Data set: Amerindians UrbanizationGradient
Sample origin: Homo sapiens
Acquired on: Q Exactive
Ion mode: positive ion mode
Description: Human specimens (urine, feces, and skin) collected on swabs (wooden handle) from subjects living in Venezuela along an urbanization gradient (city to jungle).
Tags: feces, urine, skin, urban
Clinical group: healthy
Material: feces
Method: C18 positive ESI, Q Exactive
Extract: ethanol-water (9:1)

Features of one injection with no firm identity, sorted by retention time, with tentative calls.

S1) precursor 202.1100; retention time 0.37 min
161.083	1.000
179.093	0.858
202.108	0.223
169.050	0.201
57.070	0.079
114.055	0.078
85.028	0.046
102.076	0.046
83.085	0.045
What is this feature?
The ion is C10H12N5+.

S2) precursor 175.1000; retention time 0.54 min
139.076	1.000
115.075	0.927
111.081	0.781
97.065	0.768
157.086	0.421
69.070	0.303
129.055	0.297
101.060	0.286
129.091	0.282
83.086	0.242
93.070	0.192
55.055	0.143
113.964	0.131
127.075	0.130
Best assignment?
Fragments with one fitting formula: 83.086 C6H11+, 69.070 C5H9+, 55.055 C4H7+. No confident formula. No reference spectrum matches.

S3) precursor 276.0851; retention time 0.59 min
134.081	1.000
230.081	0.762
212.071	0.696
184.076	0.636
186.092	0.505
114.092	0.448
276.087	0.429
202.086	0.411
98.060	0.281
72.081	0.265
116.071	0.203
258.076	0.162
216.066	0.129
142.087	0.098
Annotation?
Mass differences fit H2O to 258.076. Fragments with one fitting formula: 142.087 C7H12NO2+, 134.081 C5H12NO3+, 116.071 C5H10NO2+, 114.092 C6H12NO+, 72.081 C4H10N+. No confident formula. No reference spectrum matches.
